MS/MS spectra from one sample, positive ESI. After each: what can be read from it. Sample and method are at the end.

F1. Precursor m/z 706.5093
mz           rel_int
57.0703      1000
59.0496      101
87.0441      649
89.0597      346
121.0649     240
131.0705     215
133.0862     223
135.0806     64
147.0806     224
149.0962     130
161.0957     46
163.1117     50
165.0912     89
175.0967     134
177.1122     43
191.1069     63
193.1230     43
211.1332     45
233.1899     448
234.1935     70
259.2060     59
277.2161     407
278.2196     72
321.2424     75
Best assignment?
Likely formula C37H68O11 ([M+NH4]+, ion C37H72NO11+). (p = 0.90). Eluted at 361 s.
Fragment ions: 321.2424 C20H33O3+; 277.2161 C18H29O2+; 259.2060 C18H27O+; 233.1899 C16H25O+; 211.1332 C12H19O3+; 193.1230 C12H17O2+; 191.1069 C12H15O2+; 175.0967 C8H15O4+; 165.0912 C10H13O2+; 163.1117 C11H15O+; 161.0957 C11H13O+; 149.0962 C10H13O+; 147.0806 C10H11O+; 135.0806 C9H11O+; 131.0705 C6H11O3+; 121.0649 C8H9O+; 87.0441 C4H7O2+; 59.0496 C3H7O+; 57.0703 C4H9+

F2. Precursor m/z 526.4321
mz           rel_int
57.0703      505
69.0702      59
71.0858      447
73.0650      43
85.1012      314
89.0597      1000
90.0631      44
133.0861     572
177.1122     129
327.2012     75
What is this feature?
Tentatively CCCCCCCCCCCCCOCCOCCOCCOCCOCCOCCOCCO or a related isomer (C27H56O8, [M+NH4]+). Likely class: Organooxygen compounds. (p = 0.69). Eluted at 356 s.
Fragment ions: 327.2012 C14H31O8+; 85.1012 C6H13+; 73.0650 C4H9O+; 71.0858 C5H11+; 69.0702 C5H9+; 57.0703 C4H9+
Structure candidates for C27H56O8 [M+NH4]+, most likely first: CCCCCCCCCCCCCOCCOCCOCCOCCOCCOCCOCCO 69%; CC(C)CCCCCCCCCCOCCOCCOCCOCCOCCOCCOCCO 4%; other 27%

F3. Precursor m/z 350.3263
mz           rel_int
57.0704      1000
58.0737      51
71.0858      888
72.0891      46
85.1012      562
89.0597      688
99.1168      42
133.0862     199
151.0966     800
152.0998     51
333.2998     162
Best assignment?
Tentatively 2-[2-(2-tridecoxyethoxy)ethoxy]ethanol, CCCCCCCCCCCCCOCCOCCOCCO or a related isomer (C19H40O4, [M+NH4]+). Likely class: Organooxygen compounds. (p = 0.59). Eluted at 358 s.
Fragment ions: 333.2998 C19H41O4+; 151.0966 C6H15O4+; 99.1168 C7H15+; 85.1012 C6H13+; 71.0858 C5H11+; 57.0704 C4H9+
Structure candidates for C19H40O4 [M+NH4]+, most likely first: 2-[2-(2-tridecoxyethoxy)ethoxy]ethanol, CCCCCCCCCCCCCOCCOCCOCCO 59%; 2-[2-[2-(11-methyldodecoxy)ethoxy]ethoxy]ethanol, CC(C)CCCCCCCCCCOCCOCCOCCO 7%; other 34%

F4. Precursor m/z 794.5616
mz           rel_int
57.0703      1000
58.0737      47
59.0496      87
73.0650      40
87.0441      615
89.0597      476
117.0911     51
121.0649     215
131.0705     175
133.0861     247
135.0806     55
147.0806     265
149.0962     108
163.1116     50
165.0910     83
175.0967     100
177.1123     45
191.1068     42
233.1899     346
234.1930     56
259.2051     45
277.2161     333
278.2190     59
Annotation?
Likely formula C41H76O13 ([M+NH4]+, ion C41H80NO13+). (p = 0.77). Eluted at 357 s.
Fragment ions: 277.2161 C18H29O2+; 259.2051 C18H27O+; 233.1899 C16H25O+; 191.1068 C12H15O2+; 177.1123 C8H17O4+; 175.0967 C8H15O4+; 165.0910 C10H13O2+; 163.1116 C11H15O+; 149.0962 C10H13O+; 147.0806 C10H11O+; 135.0806 C9H11O+; 133.0861 C6H13O3+; 131.0705 C6H11O3+; 121.0649 C8H9O+; 117.0911 C6H13O2+; 89.0597 C4H9O2+; 87.0441 C4H7O2+; 73.0650 C4H9O+; 59.0496 C3H7O+; 57.0703 C4H9+

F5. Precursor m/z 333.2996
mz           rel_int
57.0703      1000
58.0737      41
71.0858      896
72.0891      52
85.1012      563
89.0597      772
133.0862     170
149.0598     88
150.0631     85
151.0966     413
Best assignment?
Tentatively 2-[2-(2-tridecoxyethoxy)ethoxy]ethanol, CCCCCCCCCCCCCOCCOCCOCCO or a related isomer (C19H40O4, [M+H]+). (p = 0.65). Eluted at 360 s.
Fragment ions: 151.0966 C6H15O4+; 85.1012 C6H13+; 71.0858 C5H11+; 57.0703 C4H9+
Structure candidates for C19H40O4 [M+H]+, most likely first: 2-[2-(2-tridecoxyethoxy)ethoxy]ethanol, CCCCCCCCCCCCCOCCOCCOCCO 65%; 2-[2-[2-(11-methyldodecoxy)ethoxy]ethoxy]ethanol, CC(C)CCCCCCCCCCOCCOCCOCCO 4%; other 31%

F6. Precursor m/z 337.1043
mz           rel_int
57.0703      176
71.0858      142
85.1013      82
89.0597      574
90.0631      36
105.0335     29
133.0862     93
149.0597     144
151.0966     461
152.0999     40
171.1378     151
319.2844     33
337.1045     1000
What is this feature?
Likely Diethylene glycol dibenzoate, O=C(OCCOCCOC(=O)c1ccccc1)c1ccccc1 (C18H18O5, [M+Na]+). Another ion of the same compound would help confirm this. (p = 0.72). Eluted at 357 s.
Fragment ions: 337.1045 C18H18NaO5+ precursor; 149.0597 C9H9O2+ (*CCOC(=O)c1ccccc1); 105.0335 C7H5O+ benzoyl; 85.1013 C6H13+; 71.0858 C5H11+; 57.0703 C4H9+

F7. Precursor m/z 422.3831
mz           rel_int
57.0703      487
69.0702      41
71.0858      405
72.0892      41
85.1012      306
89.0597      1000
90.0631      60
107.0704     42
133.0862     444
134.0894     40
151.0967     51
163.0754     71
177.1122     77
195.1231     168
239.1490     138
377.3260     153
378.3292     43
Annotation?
Tentatively 2-[2-[2-(2-pentadecoxyethoxy)ethoxy]ethoxy]ethanol, CCCCCCCCCCCCCCCOCCOCCOCCOCCO or a related isomer (C23H48O5, [M+NH4]+). (p = 0.59). Eluted at 362 s.
Fragment ions: 377.3260 C21H45O5+; 195.1231 C8H19O5+; 151.0967 C6H15O4+; 107.0704 C4H11O3+; 85.1012 C6H13+; 71.0858 C5H11+; 69.0702 C5H9+; 57.0703 C4H9+
Structure candidates for C23H48O5 [M+NH4]+, most likely first: 2-[2-[2-(2-pentadecoxyethoxy)ethoxy]ethoxy]ethanol, CCCCCCCCCCCCCCCOCCOCCOCCOCCO 59%; other 41%

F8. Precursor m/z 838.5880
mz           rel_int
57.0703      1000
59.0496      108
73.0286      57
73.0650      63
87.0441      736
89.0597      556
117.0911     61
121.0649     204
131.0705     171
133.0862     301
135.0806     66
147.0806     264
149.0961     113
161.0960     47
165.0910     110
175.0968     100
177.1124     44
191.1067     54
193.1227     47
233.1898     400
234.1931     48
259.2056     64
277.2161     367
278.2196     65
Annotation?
Fragments with one fitting formula: 149.0961 C10H13O+, 135.0806 C9H11O+, 133.0862 C6H13O3+, 131.0705 C6H11O3+, 121.0649 C8H9O+, 117.0911 C6H13O2+, 89.0597 C4H9O2+, 87.0441 C4H7O2+, 73.0650 C4H9O+, 73.0286 C3H5O2+, 59.0496 C3H7O+, 57.0703 C4H9+. Commonly read as 133.0862 (polyethylene glycol unit), 89.0597 (polyethylene glycol unit), though other structures fit. Eluted at 355 s.

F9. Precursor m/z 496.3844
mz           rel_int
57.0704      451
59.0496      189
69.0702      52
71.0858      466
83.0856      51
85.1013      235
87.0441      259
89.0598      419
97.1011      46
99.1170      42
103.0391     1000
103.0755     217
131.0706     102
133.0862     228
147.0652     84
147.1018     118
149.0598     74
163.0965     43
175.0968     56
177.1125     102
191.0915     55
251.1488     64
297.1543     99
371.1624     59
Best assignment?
Tentatively CCCCCCCCCCCCCOCCOCCOCCOCCOCCOCC(=O)O or a related isomer (C25H50O8, [M+NH4]+). Likely class: Carboxylic acids and derivatives. (p = 0.60). Eluted at 362 s.
Fragment ions: 297.1543 C12H25O8+; 251.1488 C11H23O6+; 191.0915 C8H15O5+; 177.1125 C8H17O4+; 175.0968 C8H15O4+; 163.0965 C7H15O4+; 149.0598 C9H9O2+; 147.1018 C7H15O3+; 147.0652 C6H11O4+; 133.0862 C6H13O3+; 131.0706 C6H11O3+; 103.0755 C5H11O2+; 103.0391 C4H7O3+; 99.1170 C7H15+; 97.1011 C7H13+; 89.0598 C4H9O2+; 87.0441 C4H7O2+; 85.1013 C6H13+; 83.0856 C6H11+; 71.0858 C5H11+; 69.0702 C5H9+; 59.0496 C3H7O+; 57.0704 C4H9+
Structure candidates for C25H50O8 [M+NH4]+, most likely first: CCCCCCCCCCCCCOCCOCCOCCOCCOCCOCC(=O)O 60%; other 40%

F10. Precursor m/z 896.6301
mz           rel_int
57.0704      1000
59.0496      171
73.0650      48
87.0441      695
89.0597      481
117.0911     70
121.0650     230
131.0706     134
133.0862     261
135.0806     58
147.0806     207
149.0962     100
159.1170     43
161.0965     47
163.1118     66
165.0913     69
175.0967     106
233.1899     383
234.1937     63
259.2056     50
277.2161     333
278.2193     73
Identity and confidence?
Tentative composition C46H90NO15+. (p = 0.51). Eluted at 364 s.
Fragment ions: 277.2161 C18H29O2+; 259.2056 C18H27O+; 233.1899 C16H25O+; 175.0967 C8H15O4+; 165.0913 C10H13O2+; 163.1118 C11H15O+; 161.0965 C11H13O+; 159.1170 C12H15+; 149.0962 C10H13O+; 147.0806 C10H11O+; 135.0806 C9H11O+; 133.0862 C6H13O3+; 131.0706 C6H11O3+; 121.0650 C8H9O+; 117.0911 C6H13O2+; 89.0597 C4H9O2+; 87.0441 C4H7O2+; 73.0650 C4H9O+; 59.0496 C3H7O+; 57.0704 C4H9+

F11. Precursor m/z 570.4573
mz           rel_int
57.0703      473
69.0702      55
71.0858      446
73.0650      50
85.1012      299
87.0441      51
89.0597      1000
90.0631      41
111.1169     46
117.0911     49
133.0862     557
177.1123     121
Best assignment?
Tentatively CCCCCCCCCCCCCOCCOCCOCCOCCOCCOCCOCCOCCO or a related isomer (C29H60O9, [M+NH4]+). Likely class: Organooxygen compounds. (p = 0.52). Eluted at 354 s.
Fragment ions: 177.1123 C8H17O4+; 133.0862 C6H13O3+; 117.0911 C6H13O2+; 111.1169 C8H15+; 89.0597 C4H9O2+; 87.0441 C4H7O2+; 85.1012 C6H13+; 73.0650 C4H9O+; 71.0858 C5H11+; 69.0702 C5H9+; 57.0703 C4H9+
Structure candidates for C29H60O9 [M+NH4]+, most likely first: CCCCCCCCCCCCCOCCOCCOCCOCCOCCOCCOCCOCCO 41%; CC(C)CCCCCCCCCCOCCOCCOCCOCCOCCOCCOCCOCCO 10%; other 49%

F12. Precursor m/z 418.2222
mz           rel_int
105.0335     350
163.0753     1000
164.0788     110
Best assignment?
Likely formula C23H28O6 ([M+NH4]+, ion C23H32NO6+). Likely class: Benzene and substituted derivatives. (p = 0.86). Eluted at 355 s.
Fragment ions: 163.0753 C10H11O2+; 105.0335 C7H5O+
Structure candidates for C23H28O6 [M+NH4]+, most likely first: 2-[2-(2-benzoyloxypropoxy)propoxy]propyl benzoate, CC(COC(=O)c1ccccc1)OCC(C)OCC(C)OC(=O)c1ccccc1 49%; 3-[3-(3-benzoyloxypropoxy)propoxy]propyl benzoate, O=C(OCCCOCCCOCCCOC(=O)c1ccccc1)c1ccccc1 6%; CC(COC(=O)c1ccccc1)OCC(C)OC(C)COC(=O)c1ccccc1 (in silico) 3%; other 42%

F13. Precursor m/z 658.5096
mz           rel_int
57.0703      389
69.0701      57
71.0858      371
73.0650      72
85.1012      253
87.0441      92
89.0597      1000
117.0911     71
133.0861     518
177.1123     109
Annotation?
Tentatively C13-Alcohol-10-ethoxylate, CCCCCCCCCCCCCOCCOCCOCCOCCOCCOCCOCCOCCOCCOCCO or a related isomer (C33H68O11, [M+NH4]+). Likely class: Organooxygen compounds. (p = 0.52). Eluted at 360 s.
Fragment ions: 177.1123 C8H17O4+; 133.0861 C6H13O3+; 117.0911 C6H13O2+; 89.0597 C4H9O2+; 87.0441 C4H7O2+; 85.1012 C6H13+; 73.0650 C4H9O+; 71.0858 C5H11+; 69.0701 C5H9+; 57.0703 C4H9+
Structure candidates for C33H68O11 [M+NH4]+, most likely first: C13-Alcohol-10-ethoxylate, CCCCCCCCCCCCCOCCOCCOCCOCCOCCOCCOCCOCCOCCOCCO 38%; CC(C)CCCCCCCCCCOCCOCCOCCOCCOCCOCCOCCOCCOCCOCCO 4%; other 58%

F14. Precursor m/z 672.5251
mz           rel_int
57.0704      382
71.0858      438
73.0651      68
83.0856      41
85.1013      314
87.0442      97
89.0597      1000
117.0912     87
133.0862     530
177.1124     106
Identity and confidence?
Tentatively CCCCCCCCCCCCCCOCCOCCOCCOCCOCCOCCOCCOCCOCCOCCO or a related isomer (C34H70O11, [M+NH4]+). Likely class: Organooxygen compounds. (p = 0.60). Eluted at 365 s.
Fragment ions: 177.1124 C8H17O4+; 133.0862 C6H13O3+; 117.0912 C6H13O2+; 89.0597 C4H9O2+; 87.0442 C4H7O2+; 85.1013 C6H13+; 83.0856 C6H11+; 73.0651 C4H9O+; 71.0858 C5H11+; 57.0704 C4H9+
Structure candidates for C34H70O11 [M+NH4]+, most likely first: CCCCCCCCCCCCCCOCCOCCOCCOCCOCCOCCOCCOCCOCCOCCO 60%; other 40%

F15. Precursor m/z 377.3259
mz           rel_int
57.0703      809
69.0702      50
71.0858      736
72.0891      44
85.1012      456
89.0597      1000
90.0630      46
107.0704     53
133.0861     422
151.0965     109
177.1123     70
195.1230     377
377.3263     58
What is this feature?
Tentatively 2-[2-[2-(2-tridecoxyethoxy)ethoxy]ethoxy]ethanol, CCCCCCCCCCCCCOCCOCCOCCOCCO or a related isomer (C21H44O5, [M+H]+). (p = 0.58). Eluted at 360 s.
Fragment ions: 377.3263 C21H45O5+ precursor; 195.1230 C8H19O5+; 151.0965 C6H15O4+; 107.0704 C4H11O3+; 85.1012 C6H13+; 71.0858 C5H11+; 69.0702 C5H9+; 57.0703 C4H9+
Structure candidates for C21H44O5 [M+H]+, most likely first: 2-[2-[2-(2-tridecoxyethoxy)ethoxy]ethoxy]ethanol, CCCCCCCCCCCCCOCCOCCOCCOCCO 58%; other 42%

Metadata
Organism: Homo sapiens
Instrument: Q Exactive
Study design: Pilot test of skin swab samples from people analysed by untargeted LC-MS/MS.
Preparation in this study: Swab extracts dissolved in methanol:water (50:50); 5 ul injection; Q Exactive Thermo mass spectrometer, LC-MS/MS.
Sample: extract: methanol:water (50:50); material: skin swab; method: Q Exactive, LC-MS/MS
Dataset: CMI Loreal pilot swab samples test
Tags: skin
